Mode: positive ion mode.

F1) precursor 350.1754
strong (>30%): 143.082 [C6H11N2O2+] 191.085 [C7H15N2O2S+ (C7H13NO3 lost)]
medium (5-30%): 77.052 86.097 [C5H12N+] 87.055 [C3H7N2O+] 104.053 [C4H10NS+] 219.078
Interpretation: Ion C14H28N3O5S+, likely [M+H]+ of C14H27N3O5S; structure open. Class: Carboxylic acids and derivatives. Estimated probability 0.99. Retention time: 141 s.
Ranked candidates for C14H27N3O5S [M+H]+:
- 20% Ser-Met-Leu, CSCCC(NC(=O)C(N)CO)C(=O)NC(CC(C)C)C(=O)O
- 10% Ser-Met-Ile, CCC(C)C(NC(=O)C(CCSC)NC(=O)C(N)CO)C(=O)O
- 70% other

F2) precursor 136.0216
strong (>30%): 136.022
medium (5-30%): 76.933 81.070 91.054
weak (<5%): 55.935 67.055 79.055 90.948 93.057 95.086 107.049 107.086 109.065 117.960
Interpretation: Best ion formula, uncertain: C7H6NS+. A better scan would help confirm this. Retention time: 141 s.

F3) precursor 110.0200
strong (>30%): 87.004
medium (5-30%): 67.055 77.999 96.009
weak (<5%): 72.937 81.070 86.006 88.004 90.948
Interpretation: Reads as magnesium adduct ion (MgC2H4N3O+). A better scan would help confirm this. Estimated probability 0.90. Retention time: 142 s.

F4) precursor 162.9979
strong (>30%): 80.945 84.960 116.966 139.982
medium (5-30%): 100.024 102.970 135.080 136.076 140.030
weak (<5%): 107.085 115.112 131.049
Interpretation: Likely inorganic or metal-containing ion. Estimated probability 0.80. Retention time: 143 s.

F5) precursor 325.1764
strong (>30%): 325.176 [C16H25N2O5+ (precursor)]
medium (5-30%): 84.081 [C5H10N+] 101.060 [C5H9O2+] 112.076 [C6H10NO+] 130.086 [C6H12NO2+ (C10H13NO3 lost)] 140.071 [C7H10NO2+ (C9H15NO3 lost)] 207.113 [C11H15N2O2+ (C5H10O3 lost)] 225.123 [C11H17N2O3+ (C5H8O2 lost)] 307.166 [C16H23N2O4+ (H2O lost)]
Interpretation: Best ion formula, uncertain: C16H25N2O5+. Estimated probability 0.56. Retention time: 144 s.

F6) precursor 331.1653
strong (>30%): 254.118 [C16H16NO2+ (C2H7NO2 lost)]
medium (5-30%): 123.092 [C7H11N2+] 224.108 [C15H14NO+ (C3H9NO3 lost)] 239.118 [C15H15N2O+ (C3H8O3 lost)] 282.113 [C17H16NO3+ (CH7NO lost)] 296.129 [C18H18NO3+ (H2O + NH3 lost)] 299.138 [C17H19N2O3+ (CH4O lost)] 331.165 [C18H23N2O4+ (precursor)]
weak (<5%): 102.968 107.049 [C7H7O+] 127.860 172.799 196.818 202.918
Interpretation: Best ion formula, uncertain: C18H23N2O4+. Estimated probability 0.62. Retention time: 144 s.

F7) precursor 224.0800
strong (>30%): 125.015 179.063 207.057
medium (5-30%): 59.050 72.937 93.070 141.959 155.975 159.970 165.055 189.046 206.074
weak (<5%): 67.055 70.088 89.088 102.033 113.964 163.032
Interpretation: Low-mass fragments fit 93.070 C7H9+, 59.050 C3H7O+. Retention time: 146 s.

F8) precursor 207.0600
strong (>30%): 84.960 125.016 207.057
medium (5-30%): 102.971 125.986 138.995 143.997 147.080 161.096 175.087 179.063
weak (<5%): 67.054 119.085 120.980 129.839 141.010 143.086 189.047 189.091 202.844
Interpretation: Reads as calcium adduct ion (CaC6H17NO2S+). Estimated probability 0.65. Retention time: 146 s.

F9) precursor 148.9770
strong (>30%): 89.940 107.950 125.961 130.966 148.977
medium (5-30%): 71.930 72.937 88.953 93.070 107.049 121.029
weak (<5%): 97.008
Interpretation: Likely inorganic or metal-containing ion. Estimated probability 0.80. Retention time: 147 s.

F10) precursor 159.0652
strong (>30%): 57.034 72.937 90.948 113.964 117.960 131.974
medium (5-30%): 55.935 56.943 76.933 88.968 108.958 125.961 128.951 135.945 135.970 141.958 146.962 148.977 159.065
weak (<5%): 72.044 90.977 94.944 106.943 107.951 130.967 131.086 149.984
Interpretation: Best ion formula, uncertain: C7H11O4+. A better scan would help confirm this. Much of the strong signal is not assigned to this ion. Retention time: 148 s.

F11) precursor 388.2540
strong (>30%): 89.060 [C4H9O2+] 133.086 [C6H13O3+]
medium (5-30%): 86.097 87.045 [C4H7O2+] 177.112 [C8H17O4+] 371.227 [C16H35O9+ (NH3 lost)]
weak (<5%): 283.176
Interpretation: Likely Octaethylene glycol, OCCOCCOCCOCCOCCOCCOCCOCCO (C16H34O9, [M+NH4]+). Class: Organooxygen compounds. Estimated probability 0.90. Retention time: 148 s.
Ranked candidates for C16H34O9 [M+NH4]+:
- 90% Octaethylene glycol, OCCOCCOCCOCCOCCOCCOCCOCCO
- 10% other

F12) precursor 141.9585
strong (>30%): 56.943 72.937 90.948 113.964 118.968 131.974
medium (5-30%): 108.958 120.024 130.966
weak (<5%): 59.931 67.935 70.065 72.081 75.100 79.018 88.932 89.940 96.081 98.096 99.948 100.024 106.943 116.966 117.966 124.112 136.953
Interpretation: Likely inorganic or metal-containing ion. Estimated probability 0.80. Retention time: 152 s.

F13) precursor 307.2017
strong (>30%): 122.096 [C8H12N+ (C9H15NO3 lost)] 182.118 [C10H16NO2+ (C7H11NO lost)]
medium (5-30%): 84.040 88.872 164.108 [C10H14NO+ (C7H13NO2 lost)] 247.180 [C15H23N2O+ (C2H4O2 lost)] 251.063
weak (<5%): 65.076
Interpretation: Best ion formula, uncertain: C17H27N2O3+. Estimated probability 0.51. Retention time: 152 s.

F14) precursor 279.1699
strong (>30%): 86.097 [C5H12N+ (C10H11NO3 lost)]
medium (5-30%): 80.948 108.044 [C6H6NO+ (C9H17NO2 lost)] 114.092 [C6H12NO+ (C9H11NO2 lost)] 124.087 131.118 [C6H15N2O+ (C9H8O2 lost)] 139.883 204.044
weak (<5%): 61.088 203.114 203.134 239.109 271.870
Interpretation: Ion C15H23N2O3+, likely [M+H]+ of C15H22N2O3; structure open. Class: Carboxylic acids and derivatives. A better scan would help confirm this. Estimated probability 0.93. Retention time: 154 s.

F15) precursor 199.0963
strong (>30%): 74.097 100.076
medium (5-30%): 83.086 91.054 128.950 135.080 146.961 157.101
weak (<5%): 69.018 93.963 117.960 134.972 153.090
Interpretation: Best ion formula, uncertain: C10H15O4+. A better scan would help confirm this. Much of the strong signal is not assigned to this ion. Retention time: 155 s.

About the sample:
Source: Rattus norvegicus
Mass spectrometer: Q Exactive
Preparation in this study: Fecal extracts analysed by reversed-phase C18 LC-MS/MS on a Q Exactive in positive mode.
Material: feces
Treatment: prebiotic diet
Setting: chronic disruption of rhythms
Title: ONR Primary - Rat - fecal
